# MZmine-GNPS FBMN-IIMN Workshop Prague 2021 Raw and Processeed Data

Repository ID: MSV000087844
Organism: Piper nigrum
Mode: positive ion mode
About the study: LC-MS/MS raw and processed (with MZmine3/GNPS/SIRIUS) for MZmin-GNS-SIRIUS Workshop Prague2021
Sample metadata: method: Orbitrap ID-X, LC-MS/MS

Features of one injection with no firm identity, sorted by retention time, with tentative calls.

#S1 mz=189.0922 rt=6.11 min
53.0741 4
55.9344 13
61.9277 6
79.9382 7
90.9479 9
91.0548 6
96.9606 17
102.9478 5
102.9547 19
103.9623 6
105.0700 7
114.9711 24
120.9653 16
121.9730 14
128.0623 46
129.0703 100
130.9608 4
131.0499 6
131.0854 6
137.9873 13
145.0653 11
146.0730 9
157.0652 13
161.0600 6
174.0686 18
Neutral losses: CH4O to 157.0652, C2H4O2 to 129.0703. By mass alone: 131.0854 C10H11+, 105.0700 C8H9+. Formula: undetermined. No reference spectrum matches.

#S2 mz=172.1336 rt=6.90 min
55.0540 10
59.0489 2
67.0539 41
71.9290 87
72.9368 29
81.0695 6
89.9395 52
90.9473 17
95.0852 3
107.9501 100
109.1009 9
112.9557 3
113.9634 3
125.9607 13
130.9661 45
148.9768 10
Composition C9H18NO2+; not identified further. A better scan would help confirm this. Some main peaks are unassigned, so the spectrum may be mixed.

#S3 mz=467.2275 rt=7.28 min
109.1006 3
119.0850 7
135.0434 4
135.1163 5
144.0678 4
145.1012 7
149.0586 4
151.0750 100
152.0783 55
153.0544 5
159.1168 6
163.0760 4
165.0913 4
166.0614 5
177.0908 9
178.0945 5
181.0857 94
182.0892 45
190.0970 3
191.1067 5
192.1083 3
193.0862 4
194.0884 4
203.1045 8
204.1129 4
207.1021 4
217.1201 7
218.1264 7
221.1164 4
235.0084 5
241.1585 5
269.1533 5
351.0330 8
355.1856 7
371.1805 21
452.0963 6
By mass alone: 159.1168 C12H15+, 153.0544 C8H9O3+, 145.1012 C11H13+, 119.0850 C9H11+. Formula: undetermined. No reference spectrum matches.

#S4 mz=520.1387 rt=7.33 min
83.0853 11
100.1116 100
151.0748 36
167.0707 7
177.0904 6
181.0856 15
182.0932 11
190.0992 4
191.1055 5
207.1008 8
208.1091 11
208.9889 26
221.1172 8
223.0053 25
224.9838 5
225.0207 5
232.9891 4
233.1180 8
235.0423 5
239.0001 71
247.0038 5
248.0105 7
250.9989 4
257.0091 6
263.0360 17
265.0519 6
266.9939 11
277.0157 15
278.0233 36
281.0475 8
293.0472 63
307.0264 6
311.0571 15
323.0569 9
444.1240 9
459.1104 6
By mass alone: 100.1116 C6H14N+, 83.0853 C6H11+. Candidate ion formulas, none certain: C23H26N3O9S+, score 0.21. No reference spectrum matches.

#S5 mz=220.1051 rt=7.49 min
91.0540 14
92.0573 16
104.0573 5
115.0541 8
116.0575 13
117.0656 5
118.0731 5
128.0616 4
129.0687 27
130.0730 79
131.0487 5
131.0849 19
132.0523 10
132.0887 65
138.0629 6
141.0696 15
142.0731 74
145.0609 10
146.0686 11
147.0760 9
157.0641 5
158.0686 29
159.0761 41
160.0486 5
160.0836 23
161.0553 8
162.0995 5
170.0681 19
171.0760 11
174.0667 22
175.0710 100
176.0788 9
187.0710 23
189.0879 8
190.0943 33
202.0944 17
Composition C13H15O3+; not identified further. What was isolated is the M+1 isotope of that ion.

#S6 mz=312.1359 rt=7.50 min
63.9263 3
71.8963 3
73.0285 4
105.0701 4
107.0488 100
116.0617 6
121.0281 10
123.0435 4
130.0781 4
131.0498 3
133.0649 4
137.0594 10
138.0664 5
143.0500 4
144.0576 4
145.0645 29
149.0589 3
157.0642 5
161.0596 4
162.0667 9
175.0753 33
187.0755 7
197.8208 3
Candidate ion formulas, none certain: C15H23NO4P+, score 0.58. If C15H23NO4P+: main product ions: 157.0642 C11H9O+, 145.0645 C10H9O+, 133.0649 C9H9O+, 107.0488 C7H7O+. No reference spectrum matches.

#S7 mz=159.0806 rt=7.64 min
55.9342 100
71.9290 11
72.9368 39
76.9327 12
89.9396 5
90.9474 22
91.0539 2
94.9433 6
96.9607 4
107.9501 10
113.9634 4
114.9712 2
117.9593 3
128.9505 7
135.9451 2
Best ion formula, uncertain: C11H11O+. May be an in-source fragment. Some main peaks are unassigned, so the spectrum may be mixed.

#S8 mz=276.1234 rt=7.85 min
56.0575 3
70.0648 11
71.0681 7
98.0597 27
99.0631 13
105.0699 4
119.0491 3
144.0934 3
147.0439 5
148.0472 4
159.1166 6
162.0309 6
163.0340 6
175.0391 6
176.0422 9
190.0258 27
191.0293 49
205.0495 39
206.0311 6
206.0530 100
Likely formula C15H17NO4 ([M+H]+, ion C15H18NO4+). Some main peaks are unassigned, so the spectrum may be mixed.

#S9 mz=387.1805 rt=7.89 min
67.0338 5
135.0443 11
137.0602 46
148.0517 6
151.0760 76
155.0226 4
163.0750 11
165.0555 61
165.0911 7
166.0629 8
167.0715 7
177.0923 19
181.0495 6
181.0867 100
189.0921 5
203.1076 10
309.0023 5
Composition C22H27O6+; not identified further. A better scan would help confirm this.

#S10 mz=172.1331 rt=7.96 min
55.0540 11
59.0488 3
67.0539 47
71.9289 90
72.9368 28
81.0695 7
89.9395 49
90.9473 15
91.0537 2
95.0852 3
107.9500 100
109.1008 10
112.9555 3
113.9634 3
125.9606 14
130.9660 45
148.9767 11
Best ion formula, uncertain: C9H18NO2+. Another ion of the same compound would help confirm this. Some main peaks are unassigned, so the spectrum may be mixed.

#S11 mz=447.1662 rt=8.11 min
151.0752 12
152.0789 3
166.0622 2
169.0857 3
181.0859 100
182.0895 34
By mass alone: 151.0752 C9H11O2+. Candidate ion formulas, none certain: C24H23N4O5+, score 0.40. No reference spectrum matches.

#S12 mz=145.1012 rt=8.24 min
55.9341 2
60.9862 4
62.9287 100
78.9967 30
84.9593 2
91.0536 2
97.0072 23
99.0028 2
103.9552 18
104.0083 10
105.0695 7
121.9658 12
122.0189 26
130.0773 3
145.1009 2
Best ion formula, uncertain: C11H13+. May be an in-source fragment. Some main peaks are unassigned, so the spectrum may be mixed.

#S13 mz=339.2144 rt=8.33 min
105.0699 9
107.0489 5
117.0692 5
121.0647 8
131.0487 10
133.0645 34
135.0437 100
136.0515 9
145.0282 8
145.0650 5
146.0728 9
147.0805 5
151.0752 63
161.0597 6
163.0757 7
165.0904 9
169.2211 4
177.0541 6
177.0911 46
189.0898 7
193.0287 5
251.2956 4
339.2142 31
By mass alone: 121.0647 C8H9O+, 107.0489 C7H7O+, 105.0699 C8H9+. Candidate ion formulas, none certain: C17H32NaO5+, score 0.09. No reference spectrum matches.

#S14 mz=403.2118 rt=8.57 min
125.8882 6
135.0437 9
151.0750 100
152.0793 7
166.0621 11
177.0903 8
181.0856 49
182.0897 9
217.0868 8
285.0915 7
Likely formula C23H30O6 ([M+H]+, ion C23H31O6+). (p = 0.86).
Assigned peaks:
- 181.0856 C10H13O3+
- 177.0903 C11H13O2+
- 166.0621 C9H10O3+•
- 151.0750 C9H11O2+
- 135.0437 C8H7O2+
Chance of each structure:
- COc1ccc(CC2COCC2Cc2cc(OC)c(OC)c(OC)c2)cc1OC as [M+H]+ (in silico) (0.21)
- COc1ccc(CC(CO)C(CO)Cc2cc(OC)c(OC)c(OC)c2)cc1OC as [M+H-H2O]+ (0.04)
- none of these (0.75)

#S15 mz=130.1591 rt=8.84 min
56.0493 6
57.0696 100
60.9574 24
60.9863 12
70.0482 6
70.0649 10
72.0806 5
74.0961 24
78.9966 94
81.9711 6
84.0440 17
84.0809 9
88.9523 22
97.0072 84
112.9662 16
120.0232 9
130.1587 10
Best ion formula, uncertain: C8H20N+. Some main peaks are unassigned, so the spectrum may be mixed.

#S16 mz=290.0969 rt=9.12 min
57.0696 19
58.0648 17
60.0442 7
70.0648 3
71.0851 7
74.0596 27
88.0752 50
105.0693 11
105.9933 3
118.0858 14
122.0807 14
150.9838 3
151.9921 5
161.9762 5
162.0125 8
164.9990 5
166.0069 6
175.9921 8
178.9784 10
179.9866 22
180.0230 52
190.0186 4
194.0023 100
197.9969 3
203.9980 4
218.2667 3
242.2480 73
By mass alone: 122.0807 C4H12NO3+, 118.0858 C5H12NO2+, 105.0693 C8H9+, 88.0752 C4H10NO+, 74.0596 C3H8NO+, 71.0851 C5H11+, 60.0442 C2H6NO+, 58.0648 C3H8N+, 57.0696 C4H9+. Formula: undetermined. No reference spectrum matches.
